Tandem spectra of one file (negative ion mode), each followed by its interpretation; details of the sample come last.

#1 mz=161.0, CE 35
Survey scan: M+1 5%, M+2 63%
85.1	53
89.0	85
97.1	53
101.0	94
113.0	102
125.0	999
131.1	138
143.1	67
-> The ion is C6H3Cl2O-. This scan alone may not settle the call. Observed at 43.4 min.

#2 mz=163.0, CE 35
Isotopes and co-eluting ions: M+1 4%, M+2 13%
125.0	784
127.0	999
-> Likely inorganic or metal-containing ion. Observed at 43.4 min.

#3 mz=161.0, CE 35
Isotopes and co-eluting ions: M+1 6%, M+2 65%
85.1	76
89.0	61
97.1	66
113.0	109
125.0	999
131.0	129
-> The ion is C6H3Cl2O-. This scan alone may not settle the call. Observed at 43.3 min.

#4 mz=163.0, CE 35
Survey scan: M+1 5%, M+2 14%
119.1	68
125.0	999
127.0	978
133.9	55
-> Ion formula probably C6H3Cl2O-. The selected precursor is its M+2 isotope peak. Observed at 43.4 min.

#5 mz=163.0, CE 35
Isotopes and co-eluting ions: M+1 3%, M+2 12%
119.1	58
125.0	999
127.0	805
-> Ion formula probably C6H3Cl2O-. The selected precursor is its M+2 isotope peak. Observed at 43.3 min.

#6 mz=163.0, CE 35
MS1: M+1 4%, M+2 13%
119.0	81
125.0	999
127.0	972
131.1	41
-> Ion formula probably C6H3Cl2O-. The selected precursor is its M+2 isotope peak. Observed at 43.3 min.

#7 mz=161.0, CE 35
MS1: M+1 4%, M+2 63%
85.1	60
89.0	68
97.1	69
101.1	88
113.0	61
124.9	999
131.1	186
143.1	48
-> The ion is C6H3Cl2O-. This scan alone may not settle the call. Observed at 43.4 min.

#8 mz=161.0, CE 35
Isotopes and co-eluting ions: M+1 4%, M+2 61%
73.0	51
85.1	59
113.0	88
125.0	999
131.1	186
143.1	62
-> C6H3Cl2O-; most likely C6H4Cl2O as [M-H]-. No structure assigned. Observed at 43.3 min.

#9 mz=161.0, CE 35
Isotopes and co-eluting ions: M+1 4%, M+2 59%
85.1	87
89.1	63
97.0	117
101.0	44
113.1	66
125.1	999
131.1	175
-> The ion is C6H3Cl2O-. This scan alone may not settle the call. Observed at 43.3 min.

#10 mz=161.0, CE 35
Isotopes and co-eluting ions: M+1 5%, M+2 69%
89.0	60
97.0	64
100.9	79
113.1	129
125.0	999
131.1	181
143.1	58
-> The ion is C6H3Cl2O-. This scan alone may not settle the call. Observed at 43.5 min.

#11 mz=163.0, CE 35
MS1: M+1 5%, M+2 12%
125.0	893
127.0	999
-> Ion formula probably C6H3Cl2O-. The selected precursor is its M+2 isotope peak. Observed at 43.3 min.

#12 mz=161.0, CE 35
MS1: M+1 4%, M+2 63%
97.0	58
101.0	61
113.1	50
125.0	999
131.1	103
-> The ion is C6H3Cl2O-. This scan alone may not settle the call. Observed at 43.4 min.

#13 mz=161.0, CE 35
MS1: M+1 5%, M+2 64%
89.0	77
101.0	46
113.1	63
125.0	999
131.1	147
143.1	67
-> Likely inorganic or metal-containing ion. This scan alone may not settle the call. Observed at 43.5 min.

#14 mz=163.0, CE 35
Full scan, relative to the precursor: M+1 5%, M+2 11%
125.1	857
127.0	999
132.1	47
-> Ion formula probably C6H3Cl2O-. The selected precursor is its M+2 isotope peak. Observed at 43.5 min.

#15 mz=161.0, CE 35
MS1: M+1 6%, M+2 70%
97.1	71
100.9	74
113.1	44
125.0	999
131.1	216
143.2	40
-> The ion is C6H3Cl2O-. This scan alone may not settle the call. Observed at 43.4 min.

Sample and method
Listed for the study as a whole: Jatropha curcas, blank sample
Mass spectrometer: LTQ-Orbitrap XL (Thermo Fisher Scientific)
This injection: isolate: KDRI2022_SE15_JC0004; dev stage: stage 4; organism: Jatropha curcas; tissue: fruit
Data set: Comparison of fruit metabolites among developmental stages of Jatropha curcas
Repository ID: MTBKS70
